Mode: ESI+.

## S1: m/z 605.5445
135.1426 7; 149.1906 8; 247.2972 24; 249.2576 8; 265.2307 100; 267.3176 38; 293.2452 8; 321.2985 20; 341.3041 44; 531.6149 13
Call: Best ion formula, uncertain: C39H73O4+. Observed at 3780 s.

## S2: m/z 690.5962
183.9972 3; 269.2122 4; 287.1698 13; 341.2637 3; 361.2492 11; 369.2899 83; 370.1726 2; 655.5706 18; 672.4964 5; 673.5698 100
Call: Best ion formula, uncertain: C43H80NO5+. Observed at 3804 s.
Annotated peaks: 361.2492 C26H33O+; 673.5698 C43H77O5+ (NH3 lost)

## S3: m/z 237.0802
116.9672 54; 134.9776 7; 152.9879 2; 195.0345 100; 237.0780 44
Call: Reads as calcium adduct ion (CaC8H21O3S+). Observed at 3822 s.

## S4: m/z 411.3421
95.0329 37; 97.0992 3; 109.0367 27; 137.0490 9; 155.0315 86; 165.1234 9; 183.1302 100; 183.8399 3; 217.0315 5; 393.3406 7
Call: Ion formula C25H47O4+; adduct and structure open. This scan alone may not settle the call. Much of the strong signal is not assigned to this ion. Observed at 3826 s.

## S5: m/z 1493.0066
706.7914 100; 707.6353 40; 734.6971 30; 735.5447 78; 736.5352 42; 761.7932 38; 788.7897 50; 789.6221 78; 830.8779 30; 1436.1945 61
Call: Best ion formula, uncertain: C83H148NO17P2+. Much of the strong signal is not assigned to this ion. Observed at 3855 s.

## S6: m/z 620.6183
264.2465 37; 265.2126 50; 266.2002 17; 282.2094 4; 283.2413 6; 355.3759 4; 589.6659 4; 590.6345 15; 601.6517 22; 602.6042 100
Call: Best ion formula, uncertain: C41H80NO2+. What was isolated is the M+2 isotope of that ion. Observed at 3855 s.

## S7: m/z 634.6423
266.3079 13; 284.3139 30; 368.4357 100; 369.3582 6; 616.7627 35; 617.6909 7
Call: Ion formula C42H84NO2+; adduct and structure open. This scan alone may not settle the call. Observed at 3943 s.

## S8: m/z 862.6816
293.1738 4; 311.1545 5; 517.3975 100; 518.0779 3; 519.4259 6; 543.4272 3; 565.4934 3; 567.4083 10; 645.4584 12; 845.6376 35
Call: Best ion formula, uncertain: C55H92NO6+. This scan alone may not settle the call. Much of the strong signal is not assigned to this ion. Observed at 3960 s.

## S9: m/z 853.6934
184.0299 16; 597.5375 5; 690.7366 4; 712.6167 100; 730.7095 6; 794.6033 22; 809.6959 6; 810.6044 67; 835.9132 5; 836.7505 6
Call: Best ion formula, uncertain: C53H93N2O6+. Another ion of the same compound would help confirm this. Observed at 3992 s.
Annotated peaks: 712.6167 C46H82NO4+

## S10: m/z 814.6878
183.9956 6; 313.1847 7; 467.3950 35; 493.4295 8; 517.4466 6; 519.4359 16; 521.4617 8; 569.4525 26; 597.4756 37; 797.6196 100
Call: Ion formula C51H92NO6+; adduct and structure open. This scan alone may not settle the call. Observed at 4014 s.

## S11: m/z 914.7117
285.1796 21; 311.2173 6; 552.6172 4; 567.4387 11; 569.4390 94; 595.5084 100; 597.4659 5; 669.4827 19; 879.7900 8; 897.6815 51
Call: Ion formula C59H96NO6+; adduct and structure open. Likely class: Glycerolipids. This scan alone may not settle the call. Observed at 4027 s.
Annotated peaks: 567.4387 C40H57NO+•; 569.4390 C36H59NO4+•; 595.5084 C43H65N+•; 669.4827 C45H65O4+

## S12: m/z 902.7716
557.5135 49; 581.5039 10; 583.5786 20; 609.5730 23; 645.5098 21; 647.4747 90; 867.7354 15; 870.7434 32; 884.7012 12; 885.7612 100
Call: Best ion formula, uncertain: C56H104NO7+. Observed at 4029 s.

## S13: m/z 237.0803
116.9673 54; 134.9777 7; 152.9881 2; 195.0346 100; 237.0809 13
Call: Reads as calcium adduct ion (CaC8H21O3S+). Observed at 4062 s.

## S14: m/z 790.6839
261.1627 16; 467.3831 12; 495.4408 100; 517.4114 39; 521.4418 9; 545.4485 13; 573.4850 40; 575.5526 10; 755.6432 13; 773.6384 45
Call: Ion formula C49H92NO6+; adduct and structure open. Observed at 4066 s.

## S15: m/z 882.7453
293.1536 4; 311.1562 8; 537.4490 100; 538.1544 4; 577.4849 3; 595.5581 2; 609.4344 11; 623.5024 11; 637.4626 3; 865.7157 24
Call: Best ion formula, uncertain: C56H100NO6+. Observed at 4149 s.
Annotated peaks: 537.4490 C33H61O5+

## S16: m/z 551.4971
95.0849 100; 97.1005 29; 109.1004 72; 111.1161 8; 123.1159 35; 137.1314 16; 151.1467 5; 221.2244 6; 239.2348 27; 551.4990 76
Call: Ion formula C35H67O4+; adduct and structure open. Likely class: Glycerolipids. Observed at 4181 s.
Annotated peaks: 95.0849 C7H11+; 97.1005 C7H13+; 109.1004 C8H13+; 111.1161 C8H15+; 123.1159 C9H15+; 137.1314 C10H17+; 151.1467 C11H19+; 221.2244 C16H29+; 239.2348 C16H31O+; 551.4990 C35H67O4+ precursor

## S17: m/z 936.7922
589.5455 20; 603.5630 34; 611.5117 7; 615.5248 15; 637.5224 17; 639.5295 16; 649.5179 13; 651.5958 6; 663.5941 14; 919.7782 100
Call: Best ion formula, uncertain: C60H106NO6+. Observed at 4184 s.

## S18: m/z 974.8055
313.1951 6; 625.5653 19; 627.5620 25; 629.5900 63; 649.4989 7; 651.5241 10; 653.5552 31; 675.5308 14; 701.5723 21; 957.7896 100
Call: Best ion formula, uncertain: C63H108NO6+. This scan alone may not settle the call. Observed at 4187 s.

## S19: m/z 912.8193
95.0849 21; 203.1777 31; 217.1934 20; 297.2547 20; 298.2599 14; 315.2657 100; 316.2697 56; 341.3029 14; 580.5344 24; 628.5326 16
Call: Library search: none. Formula: undetermined. Fragments with one fitting formula: 95.0849 C7H11+. Observed at 4273 s.

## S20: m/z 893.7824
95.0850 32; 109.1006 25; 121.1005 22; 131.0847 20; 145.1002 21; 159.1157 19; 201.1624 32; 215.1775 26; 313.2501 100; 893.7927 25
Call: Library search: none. Formula: undetermined. Fragments with one fitting formula: 159.1157 C12H15+, 145.1002 C11H13+, 131.0847 C10H11+, 121.1005 C9H13+, 109.1006 C8H13+, 95.0850 C7H11+. Observed at 4277 s.

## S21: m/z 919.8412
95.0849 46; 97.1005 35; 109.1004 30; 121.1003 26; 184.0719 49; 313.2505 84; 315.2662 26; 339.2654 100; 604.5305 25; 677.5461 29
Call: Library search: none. Formula: undetermined. Fragments with one fitting formula: 121.1003 C9H13+, 109.1004 C8H13+, 97.1005 C7H13+, 95.0849 C7H11+. Observed at 4284 s.

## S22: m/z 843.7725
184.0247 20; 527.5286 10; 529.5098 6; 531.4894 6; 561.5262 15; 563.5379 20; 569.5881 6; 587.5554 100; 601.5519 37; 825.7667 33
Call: Best ion formula, uncertain: C55H103O5+. Observed at 4285 s.
Annotated peaks: 587.5554 C36H75O5+; 601.5519 C40H73O3+

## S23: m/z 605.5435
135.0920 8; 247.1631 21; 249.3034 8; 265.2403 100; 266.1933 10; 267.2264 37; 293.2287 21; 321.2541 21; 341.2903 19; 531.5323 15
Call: Ion formula C39H73O4+; adduct and structure open. This scan alone may not settle the call. Observed at 4289 s.

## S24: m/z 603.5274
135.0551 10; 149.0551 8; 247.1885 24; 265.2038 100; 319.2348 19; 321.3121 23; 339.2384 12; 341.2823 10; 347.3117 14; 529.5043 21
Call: Ion formula C39H71O4+; adduct and structure open. This scan alone may not settle the call. Observed at 4310 s.

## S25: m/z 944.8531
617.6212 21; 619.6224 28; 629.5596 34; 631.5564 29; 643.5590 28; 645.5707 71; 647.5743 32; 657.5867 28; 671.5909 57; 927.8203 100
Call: Best ion formula, uncertain: C60H114NO6+. Observed at 4311 s.

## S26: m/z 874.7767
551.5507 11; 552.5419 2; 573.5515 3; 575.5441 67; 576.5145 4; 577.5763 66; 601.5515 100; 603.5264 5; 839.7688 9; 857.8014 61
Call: Ion formula C55H104NO6+; adduct and structure open. Likely class: Glycerolipids. This scan alone may not settle the call. Observed at 4342 s.
Annotated peaks: 551.5507 C40H71+; 601.5515 C40H73O3+

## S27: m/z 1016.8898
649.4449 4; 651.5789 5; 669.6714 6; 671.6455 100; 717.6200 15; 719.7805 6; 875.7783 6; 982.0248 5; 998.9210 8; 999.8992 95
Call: Best ion formula, uncertain: C67H118NO5+. Observed at 4342 s.
Annotated peaks: 669.6714 C43H89O4+; 671.6455 C49H83+; 717.6200 C45H83NO5+•; 875.7783 C59H103O4+

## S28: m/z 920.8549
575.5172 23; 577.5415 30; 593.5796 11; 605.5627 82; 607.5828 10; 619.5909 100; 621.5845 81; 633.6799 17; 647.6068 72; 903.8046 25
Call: Ion formula C58H114NO6+; adduct and structure open. Observed at 4344 s.

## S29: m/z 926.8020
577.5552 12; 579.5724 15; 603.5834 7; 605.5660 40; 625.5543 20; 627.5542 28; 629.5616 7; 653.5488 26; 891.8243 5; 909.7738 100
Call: Best ion formula, uncertain: C59H106NO6+. What was isolated is the M+2 isotope of that ion. Observed at 4345 s.

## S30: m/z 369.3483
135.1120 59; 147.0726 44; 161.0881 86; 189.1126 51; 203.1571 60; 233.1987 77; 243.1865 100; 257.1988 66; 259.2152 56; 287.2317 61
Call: Ion formula C27H45+; adduct and structure open. This scan alone may not settle the call. Much of the strong signal is not assigned to this ion. Observed at 4460 s.

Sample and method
Organism or sample type: Mus musculus
Strain: C57BL/6J
Method: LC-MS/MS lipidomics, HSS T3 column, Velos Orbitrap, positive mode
Material: lung
Dataset: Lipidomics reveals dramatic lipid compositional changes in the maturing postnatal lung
